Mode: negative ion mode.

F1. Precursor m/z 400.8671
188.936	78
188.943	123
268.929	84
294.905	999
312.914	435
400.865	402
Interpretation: Reads as inorganic or metal-containing ion. Confidence 0.80. Elutes at 417 s.

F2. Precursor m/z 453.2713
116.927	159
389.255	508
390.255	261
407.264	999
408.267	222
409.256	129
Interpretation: Neutral losses: CH2O2 + H2O to 389.255. Candidate ion formulas, none certain: C21H41O10- 0.59. Assuming C21H41O10-: main product ions: 407.264 C20H39O8-, 389.255 C20H37O7-. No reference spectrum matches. Elutes at 369 s.

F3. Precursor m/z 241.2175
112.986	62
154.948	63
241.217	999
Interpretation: Composition C15H29O2-; not identified further. This scan alone may not settle the call. Elutes at 367 s.

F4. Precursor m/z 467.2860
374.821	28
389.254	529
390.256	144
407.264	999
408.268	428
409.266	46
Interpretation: Best ion formula, uncertain: C22H43O10-. This ion alone may not settle the call. Confidence 0.54. Elutes at 360 s.
Assigned peaks: 389.254 C20H37O7- loss of C2H6O3; 407.264 C20H39O8- loss of C2H4O2

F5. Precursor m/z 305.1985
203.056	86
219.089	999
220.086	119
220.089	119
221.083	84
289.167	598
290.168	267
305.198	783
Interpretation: Candidate ion formulas, none certain: C16H25N4O2- 0.38. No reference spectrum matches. Elutes at 368 s.

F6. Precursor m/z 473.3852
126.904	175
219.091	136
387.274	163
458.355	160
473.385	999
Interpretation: Best ion formula, uncertain: C27H53O6-. This ion alone may not settle the call. Elutes at 362 s.

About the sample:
MS platform: Bruker timsTOF
Study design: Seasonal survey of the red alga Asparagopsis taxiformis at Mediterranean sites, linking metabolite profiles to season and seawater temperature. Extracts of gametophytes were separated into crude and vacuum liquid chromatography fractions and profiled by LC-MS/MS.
Sample metadata: run type: blank; year: no; site: no; fractiontype: no
Study: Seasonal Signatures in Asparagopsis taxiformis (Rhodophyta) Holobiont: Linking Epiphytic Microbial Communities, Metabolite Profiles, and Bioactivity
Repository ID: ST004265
